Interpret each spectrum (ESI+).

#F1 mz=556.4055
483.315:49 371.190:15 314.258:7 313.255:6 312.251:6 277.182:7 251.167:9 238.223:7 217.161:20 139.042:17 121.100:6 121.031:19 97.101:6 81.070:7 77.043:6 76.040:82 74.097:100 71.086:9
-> Small ions: 121.100 C9H13+, 97.101 C7H13+, 81.070 C6H9+, 76.040 C2H6NO2+, 74.097 C4H12N+, 71.086 C5H11+. Elutes at 1311 s.

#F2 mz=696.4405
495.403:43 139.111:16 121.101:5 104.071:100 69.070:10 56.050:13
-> Small ions: 104.071 C4H10NO2+, 69.070 C5H9+, 56.050 C3H6N+. Elutes at 1310 s.

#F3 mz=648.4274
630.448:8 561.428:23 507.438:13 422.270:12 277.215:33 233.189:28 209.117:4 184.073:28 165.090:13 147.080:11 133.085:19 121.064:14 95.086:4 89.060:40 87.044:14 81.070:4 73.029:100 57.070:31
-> C33H62NO11+; most likely C33H58O11 as [M+NH4]+. No structure assigned. This scan alone may not settle the call. Elutes at 1299 s.
Peak assignments: 57.070 C4H9+; 73.029 C3H5O2+; 81.070 C6H9+; 87.044 C4H7O2+; 89.060 C4H9O2+; 95.086 C7H11+; 121.064 C8H9O+; 133.085 C6H13O3+; 147.080 C10H11O+; 165.090 C10H13O2+; 184.073 C9H12O4+•; 209.117 C12H17O3+; 233.189 C16H25O+; 277.215 C18H29O2+
Structure candidates for C33H58O11 [M+NH4]+, most likely first: 0.13 CC(C)(C)CC(C)(C)c1ccc(OCCOCCOCCOCCOCCOCCOCCOCCOCCOC=O)cc1 (in silico); 0.87 none of these

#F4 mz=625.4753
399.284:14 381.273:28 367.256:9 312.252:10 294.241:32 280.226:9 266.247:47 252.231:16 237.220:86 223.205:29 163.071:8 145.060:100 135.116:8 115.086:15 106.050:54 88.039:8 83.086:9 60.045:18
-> C35H65N2O7+; most likely C35H64N2O7 as [M+H]+. No structure assigned. Likely class: Carboxylic acids and derivatives. Elutes at 1302 s.
Peak assignments: 60.045 C2H6NO+; 83.086 C6H11+; 88.039 C3H6NO2+; 106.050 C3H8NO3+; 115.086 C5H11N2O+; 135.116 C10H15+; 145.060 C5H9N2O3+; 163.071 C5H11N2O4+; 223.205 C15H27O+; 237.220 C16H29O+; 252.231 C16H30NO+; 266.247 C17H32NO+; 280.226 C17H30NO2+; 294.241 C18H32NO2+; 312.252 C18H34NO3+; 381.273 C21H37N2O4+; 399.284 C21H39N2O5+
Structure candidates for C35H64N2O7 [M+H]+, most likely first: 0.06 CC(C)CCCCCCCC=CCCC(=O)OC(CCCCCCCCCC(C)C)CC(=O)NCC(=O)NC(CO)C(=O)O (in silico); 0.05 CCCCCC=CCCCCCCCC(=O)OC(CCCCCCC)CCCCCCC(=O)NCC(=O)NC(CO)C(=O)O; 0.89 none of these

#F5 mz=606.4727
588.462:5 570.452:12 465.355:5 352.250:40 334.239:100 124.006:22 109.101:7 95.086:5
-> C33H68NO6S+; most likely C33H67NO6S as [M+H]+. No structure assigned. Elutes at 1284 s.
Peak assignments: 95.086 C7H11+; 109.101 C8H13+; 124.006 C2H6NO3S+; 334.239 C17H36NO3S+; 352.250 C17H38NO4S+; 570.452 C33H64NO4S+ loss of 2 H2O; 588.462 C33H66NO5S+ loss of H2O
Structure candidates for C33H67NO6S [M+H]+, most likely first: 0.07 CC(C)CCCCCCCCCCCC(O)C(=O)NC(CS(=O)(=O)O)C(O)CCCCCCCCCCCC(C)C (in silico); 0.04 CCCCCCCCCCCCCCC(O)C(=O)NC(CS(=O)(=O)O)C(O)CCCCCCCCCCCCCC; 0.89 none of these

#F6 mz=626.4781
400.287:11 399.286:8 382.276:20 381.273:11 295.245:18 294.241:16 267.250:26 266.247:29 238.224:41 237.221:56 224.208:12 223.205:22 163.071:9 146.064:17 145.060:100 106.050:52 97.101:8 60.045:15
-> C35H65N2O7+; most likely C35H64N2O7 as [M+H]+. No structure assigned. Likely class: Carboxylic acids and derivatives. The selected precursor is its M+1 isotope peak. Elutes at 1291 s.

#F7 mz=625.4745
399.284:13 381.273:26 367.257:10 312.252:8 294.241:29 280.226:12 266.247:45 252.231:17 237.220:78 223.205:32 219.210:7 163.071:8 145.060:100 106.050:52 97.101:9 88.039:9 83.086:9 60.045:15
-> C35H65N2O7+; most likely C35H64N2O7 as [M+H]+. No structure assigned. Likely class: Carboxylic acids and derivatives. Elutes at 1281 s.
Peak assignments: 60.045 C2H6NO+; 83.086 C6H11+; 88.039 C3H6NO2+; 97.101 C7H13+; 106.050 C3H8NO3+; 145.060 C5H9N2O3+; 163.071 C5H11N2O4+; 219.210 C16H27+; 223.205 C15H27O+; 237.220 C16H29O+; 252.231 C16H30NO+; 266.247 C17H32NO+; 280.226 C17H30NO2+; 294.241 C18H32NO2+; 312.252 C18H34NO3+; 381.273 C21H37N2O4+; 399.284 C21H39N2O5+
Structure candidates for C35H64N2O7 [M+H]+, most likely first: 0.06 CC(C)CCCCCCCC=CCCC(=O)OC(CCCCCCCCCC(C)C)CC(=O)NCC(=O)NC(CO)C(=O)O (in silico); 0.05 CCCCCC=CCCCCCCCC(=O)OC(CCCCCCC)CCCCCCC(=O)NCC(=O)NC(CO)C(=O)O; 0.89 none of these

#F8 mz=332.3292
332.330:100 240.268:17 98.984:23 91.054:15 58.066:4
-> Composition C23H42N+; not identified further. Likely class: Benzene and substituted derivatives. This scan alone may not settle the call. Elutes at 1303 s.
Peak assignments: 58.066 C3H8N+; 91.054 C7H7+; 240.268 C16H34N+ loss of C7H8; 332.330 C23H42N+ precursor

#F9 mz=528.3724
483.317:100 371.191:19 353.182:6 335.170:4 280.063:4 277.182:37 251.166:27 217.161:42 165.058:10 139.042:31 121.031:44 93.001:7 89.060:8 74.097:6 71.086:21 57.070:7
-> Ion formula probably C26H58NO5S2+. Elutes at 1310 s.
Peak assignments: 57.070 C4H9+; 71.086 C5H11+; 93.001 C2H5O2S+; 121.031 C4H9O2S+; 139.042 C4H11O3S+; 165.058 C6H13O3S+; 217.161 C12H25OS+; 371.191 C16H35O5S2+; 483.317 C24H51O5S2+ loss of C2H7N
Structure candidates for C26H54O5S2 [M+NH4]+, most likely first: 0.19 CCCCCCCCCCS(=O)CCOCCOCCS(=O)(=O)CCCCCCCCCC (in silico); 0.81 none of these

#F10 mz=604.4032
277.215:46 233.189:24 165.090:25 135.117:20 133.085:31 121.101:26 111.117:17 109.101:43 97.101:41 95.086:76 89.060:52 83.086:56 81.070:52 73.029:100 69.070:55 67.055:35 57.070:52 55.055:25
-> C31H58NO10+; most likely C31H54O10 as [M+NH4]+. No structure assigned. This scan alone may not settle the call. Elutes at 1307 s.
Peak assignments: 55.055 C4H7+; 57.070 C4H9+; 67.055 C5H7+; 69.070 C5H9+; 73.029 C3H5O2+; 81.070 C6H9+; 83.086 C6H11+; 89.060 C4H9O2+; 95.086 C7H11+; 97.101 C7H13+; 109.101 C8H13+; 111.117 C8H15+; 121.101 C9H13+; 133.085 C6H13O3+; 135.117 C10H15+; 165.090 C10H13O2+; 233.189 C16H25O+; 277.215 C18H29O2+
Structure candidates for C31H54O10 [M+NH4]+, most likely first: 0.12 CC(C)(C)CC(C)(C)c1ccc(OCCOCCOCCOCCOCCOCCOCCOCCOC=O)cc1 (in silico); 0.88 none of these

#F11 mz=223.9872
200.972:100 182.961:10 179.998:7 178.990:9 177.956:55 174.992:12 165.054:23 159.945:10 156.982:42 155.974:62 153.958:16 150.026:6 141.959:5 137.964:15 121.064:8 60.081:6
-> Likely inorganic or metal-containing ion. Elutes at 1285 s.

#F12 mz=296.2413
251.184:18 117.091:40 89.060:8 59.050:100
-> C14H34NO5+; most likely C14H30O5 as [M+NH4]+. No structure assigned. Elutes at 1295 s.
Peak assignments: 59.050 C3H7O+; 89.060 C4H9O2+; 117.091 C6H13O2+; 251.184 C12H27O5+ loss of C2H7N
Structure candidates for C14H30O5 [M+NH4]+, most likely first: 0.27 CCOCC(C)OCC(C)OCC(C)OCC(C)O; 0.08 2-[2-[2-(2-ethoxypropoxy)propoxy]propoxy]propan-1-ol, CCOC(C)COC(C)COC(C)COC(C)CO; 0.03 CCOCCCOCCCOCCCOCCCO (in silico); 0.62 none of these

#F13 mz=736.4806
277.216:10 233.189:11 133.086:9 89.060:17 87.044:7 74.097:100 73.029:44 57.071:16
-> Tentative formulas, best first: C37H70NO13+ (87% of fragment height). Assuming C37H70NO13+: assigned ions: 277.216 C18H29O2+, 233.189 C16H25O+, 133.086 C6H13O3+, 89.060 C4H9O2+, 87.044 C4H7O2+, 73.029 C3H5O2+, 57.071 C4H9+. Elutes at 1285 s.

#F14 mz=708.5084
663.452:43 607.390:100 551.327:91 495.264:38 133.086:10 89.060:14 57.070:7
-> Tentative formulas, best first: C44H71NO4P+ (83% of fragment height). Precursor loses C2H7N to 663.452. Small ions: 133.086 C6H13O3+, 89.060 C4H9O2+, 57.070 C4H9+. Elutes at 1289 s.

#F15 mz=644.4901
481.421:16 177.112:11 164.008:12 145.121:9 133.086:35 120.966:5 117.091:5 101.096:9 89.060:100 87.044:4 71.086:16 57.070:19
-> [M+NH4]+ of C32H66O11; a weak lead is CCCCCCCCCCCCOCCOCCOCCOCCOCCOCCOCCOCCOCCOCCO or something close to it. Elutes at 1310 s.
Peak assignments: 57.070 C4H9+; 71.086 C5H11+; 87.044 C4H7O2+; 89.060 C4H9O2+; 101.096 C6H13O+; 117.091 C6H13O2+; 133.086 C6H13O3+; 145.121 C8H17O2+; 177.112 C8H17O4+
Structure candidates for C32H66O11 [M+NH4]+, most likely first: 0.64 CCCCCCCCCCCCOCCOCCOCCOCCOCCOCCOCCOCCOCCOCCO; 0.36 none of these

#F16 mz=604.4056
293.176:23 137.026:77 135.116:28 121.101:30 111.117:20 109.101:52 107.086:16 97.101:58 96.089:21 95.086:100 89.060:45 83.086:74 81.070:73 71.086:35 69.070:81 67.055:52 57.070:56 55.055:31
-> Small ions: 135.116 C10H15+, 121.101 C9H13+, 111.117 C8H15+, 109.101 C8H13+, 107.086 C8H11+, 97.101 C7H13+, 95.086 C7H11+, 89.060 C4H9O2+, 83.086 C6H11+, 81.070 C6H9+, 71.086 C5H11+, 69.070 C5H9+, 67.055 C5H7+, 57.070 C4H9+, 55.055 C4H7+. Commonly read as 89.060 (polyethylene glycol unit), though other structures fit. Elutes at 1286 s.

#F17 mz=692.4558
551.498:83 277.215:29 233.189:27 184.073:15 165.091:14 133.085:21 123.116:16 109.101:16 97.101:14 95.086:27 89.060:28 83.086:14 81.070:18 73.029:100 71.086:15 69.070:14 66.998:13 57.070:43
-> C35H66NO12+; most likely C35H62O12 as [M+NH4]+. No structure assigned. Elutes at 1291 s.
Peak assignments: 57.070 C4H9+; 69.070 C5H9+; 71.086 C5H11+; 73.029 C3H5O2+; 81.070 C6H9+; 83.086 C6H11+; 89.060 C4H9O2+; 95.086 C7H11+; 97.101 C7H13+; 109.101 C8H13+; 123.116 C9H15+; 133.085 C6H13O3+; 165.091 C10H13O2+; 184.073 C9H12O4+•; 233.189 C16H25O+; 277.215 C18H29O2+
Structure candidates for C35H62O12 [M+NH4]+, most likely first: 0.18 CCCCCCCCc1ccc(OCCOCCOCCOCCOCCOCCOCCOCCOCCOCCC(=O)O)cc1; 0.06 CCCCCCCCc1ccc(OCCOCCOCCOCCOCCOCCOCCOCCOCCOCC(=O)OC)cc1; 0.03 CC(C)(C)CC(C)(C)c1ccc(OCCOCCOCCOCCOCCOCCOCCOCCOCCOCCC(=O)O)cc1 (in silico); 0.73 none of these

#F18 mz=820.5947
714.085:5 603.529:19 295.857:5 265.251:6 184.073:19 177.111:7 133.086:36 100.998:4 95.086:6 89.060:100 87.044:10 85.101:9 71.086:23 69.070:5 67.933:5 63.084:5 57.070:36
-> C40H86NO15+; most likely C40H82O15 as [M+NH4]+. No structure assigned. Elutes at 1311 s.
Peak assignments: 57.070 C4H9+; 69.070 C5H9+; 71.086 C5H11+; 85.101 C6H13+; 87.044 C4H7O2+; 89.060 C4H9O2+; 95.086 C7H11+; 133.086 C6H13O3+; 184.073 C9H12O4+•; 265.251 C18H33O+
Structure candidates for C40H82O15 [M+NH4]+, most likely first: 0.30 CCCCCCCCCCCCOCCOCCOCCOCCOCCOCCOCCOCCOCCOCCOCCOCCOCCOCCO; 0.70 none of these

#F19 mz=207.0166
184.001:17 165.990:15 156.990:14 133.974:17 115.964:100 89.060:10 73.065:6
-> Likely inorganic or metal-containing ion. Elutes at 1313 s.

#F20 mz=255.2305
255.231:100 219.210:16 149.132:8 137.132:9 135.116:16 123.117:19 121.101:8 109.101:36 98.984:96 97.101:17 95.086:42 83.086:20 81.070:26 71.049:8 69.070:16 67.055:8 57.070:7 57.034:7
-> Composition C16H31O2+; not identified further. Elutes at 1304 s.
Peak assignments: 57.034 C3H5O+; 57.070 C4H9+; 67.055 C5H7+; 69.070 C5H9+; 71.049 C4H7O+; 81.070 C6H9+; 83.086 C6H11+; 95.086 C7H11+; 97.101 C7H13+; 109.101 C8H13+; 121.101 C9H13+; 123.117 C9H15+; 135.116 C10H15+; 137.132 C10H17+; 219.210 C16H27+ loss of 2 H2O; 255.231 C16H31O2+ precursor

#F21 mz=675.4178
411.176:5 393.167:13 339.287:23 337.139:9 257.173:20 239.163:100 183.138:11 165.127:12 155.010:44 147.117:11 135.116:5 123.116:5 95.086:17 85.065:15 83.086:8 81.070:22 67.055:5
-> Tentative formulas, best first: C33H65NaO10P+ (100% of fragment height). Small ions: 165.127 C11H17O+, 147.117 C11H15+, 95.086 C7H11+, 85.065 C5H9O+, 83.086 C6H11+, 81.070 C6H9+. Elutes at 1295 s.

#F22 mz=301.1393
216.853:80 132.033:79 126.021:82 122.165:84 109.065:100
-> Ion formula probably C16H22NaO4+. This scan alone may not settle the call. Elutes at 1285 s.

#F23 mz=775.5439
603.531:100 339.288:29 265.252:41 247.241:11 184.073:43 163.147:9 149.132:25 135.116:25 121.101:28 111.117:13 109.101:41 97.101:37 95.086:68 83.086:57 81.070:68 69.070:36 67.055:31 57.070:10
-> Small ions: 163.147 C12H19+, 149.132 C11H17+, 135.116 C10H15+, 121.101 C9H13+, 111.117 C8H15+, 109.101 C8H13+, 97.101 C7H13+, 95.086 C7H11+, 83.086 C6H11+, 81.070 C6H9+, 69.070 C5H9+, 67.055 C5H7+, 57.070 C4H9+. Elutes at 1289 s.

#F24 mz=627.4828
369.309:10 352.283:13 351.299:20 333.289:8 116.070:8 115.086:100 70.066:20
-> Ion formula probably C35H65N2O7+. The selected precursor is its M+2 isotope peak. Elutes at 1291 s.

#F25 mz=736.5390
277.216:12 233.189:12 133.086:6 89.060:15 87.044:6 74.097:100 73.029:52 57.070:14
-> Tentative formulas, best first: C46H75NO4P+ (88% of fragment height). Small ions: 133.086 C6H13O3+, 89.060 C4H9O2+, 87.044 C4H7O2+, 74.097 C4H12N+, 73.029 C3H5O2+, 57.070 C4H9+. Commonly read as 89.060 (polyethylene glycol unit), though other structures fit. Elutes at 1284 s.

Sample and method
Sample origin: Lentibacter algarum
Mass spectrometer: Q Exactive Plus
Preparation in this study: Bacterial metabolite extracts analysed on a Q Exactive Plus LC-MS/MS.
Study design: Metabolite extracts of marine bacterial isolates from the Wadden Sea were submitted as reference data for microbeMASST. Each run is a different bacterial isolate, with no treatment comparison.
Material: bacterial metabolite extract
Setting: Wadden Sea isolate
Dataset: microbeMASST submission MPI Bremen
Accession: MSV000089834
